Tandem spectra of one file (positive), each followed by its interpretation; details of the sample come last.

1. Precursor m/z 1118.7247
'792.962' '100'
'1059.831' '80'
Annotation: Ion formula probably C60H96N9O11+. Another ion of the same compound would help confirm this. Much of the strong signal is not assigned to this ion. Observed at 447 s. CE 35.

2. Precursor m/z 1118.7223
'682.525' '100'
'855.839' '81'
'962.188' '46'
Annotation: Ion formula probably C60H96N9O11+. Another ion of the same compound would help confirm this. Much of the strong signal is not assigned to this ion. Observed at 451 s. CE 35.

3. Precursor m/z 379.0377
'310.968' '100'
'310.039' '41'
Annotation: Likely inorganic or metal-containing ion. This scan alone may not settle the call. Estimated probability 0.78. Observed at 431 s. CE 35.

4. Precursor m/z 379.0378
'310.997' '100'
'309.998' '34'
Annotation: Likely inorganic or metal-containing ion. This scan alone may not settle the call. Estimated probability 0.78. Observed at 441 s. CE 35.

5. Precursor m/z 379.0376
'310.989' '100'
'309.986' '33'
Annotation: Likely inorganic or metal-containing ion. This scan alone may not settle the call. Estimated probability 0.78. Observed at 430 s. CE 35.

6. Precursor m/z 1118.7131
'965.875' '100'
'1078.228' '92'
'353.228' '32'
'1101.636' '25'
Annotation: Ion formula probably C60H96N9O11+. Another ion of the same compound would help confirm this. Much of the strong signal is not assigned to this ion. Observed at 455 s. CE 35.

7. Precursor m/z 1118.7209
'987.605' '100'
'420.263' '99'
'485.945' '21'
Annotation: Ion formula probably C60H96N9O11+. Another ion of the same compound would help confirm this. Estimated probability 0.77. Observed at 438 s. CE 35.

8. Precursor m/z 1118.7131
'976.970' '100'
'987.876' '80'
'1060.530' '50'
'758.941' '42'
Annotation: Ion formula probably C60H96N9O11+. Another ion of the same compound would help confirm this. Much of the strong signal is not assigned to this ion. Observed at 433 s. CE 35.

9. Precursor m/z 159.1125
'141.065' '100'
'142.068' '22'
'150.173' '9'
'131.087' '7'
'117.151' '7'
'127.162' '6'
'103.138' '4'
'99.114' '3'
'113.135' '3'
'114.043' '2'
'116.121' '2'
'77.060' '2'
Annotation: Composition C7H15N2O2+; not identified further. This scan alone may not settle the call. Much of the strong signal is not assigned to this ion. Observed at 439 s. CE 35.

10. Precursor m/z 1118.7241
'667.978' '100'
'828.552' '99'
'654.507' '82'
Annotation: Ion formula probably C60H96N9O11+. Another ion of the same compound would help confirm this. Estimated probability 0.80. Observed at 457 s. CE 35.

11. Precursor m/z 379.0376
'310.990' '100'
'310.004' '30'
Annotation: Likely inorganic or metal-containing ion. This scan alone may not settle the call. Estimated probability 0.78. Observed at 444 s. CE 35.

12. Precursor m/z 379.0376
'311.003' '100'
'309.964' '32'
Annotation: Likely inorganic or metal-containing ion. This scan alone may not settle the call. Estimated probability 0.78. Observed at 435 s. CE 35.

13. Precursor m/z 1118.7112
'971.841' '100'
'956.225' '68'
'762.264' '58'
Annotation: Ion formula probably C60H96N9O11+. Another ion of the same compound would help confirm this. Much of the strong signal is not assigned to this ion. Observed at 429 s. CE 35.

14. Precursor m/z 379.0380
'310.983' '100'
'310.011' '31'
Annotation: Likely inorganic or metal-containing ion. This scan alone may not settle the call. Estimated probability 0.78. Observed at 438 s. CE 35.

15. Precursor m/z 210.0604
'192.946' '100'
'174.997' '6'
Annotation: Likely inorganic or metal-containing ion. This scan alone may not settle the call. Estimated probability 0.78. Observed at 471 s. CE 35.

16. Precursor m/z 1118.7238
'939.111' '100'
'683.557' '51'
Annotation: Ion formula probably C60H96N9O11+. Another ion of the same compound would help confirm this. Much of the strong signal is not assigned to this ion. Observed at 450 s. CE 35.

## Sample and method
Study organism: Brassica oleracea var. capitata
Acquired on: LTQ-FT (Thermo Fisher Scientific)
Sample: cultivar: Kanroku; organism: Brassica oleracea var. capitata; tissue: leaf
Dataset: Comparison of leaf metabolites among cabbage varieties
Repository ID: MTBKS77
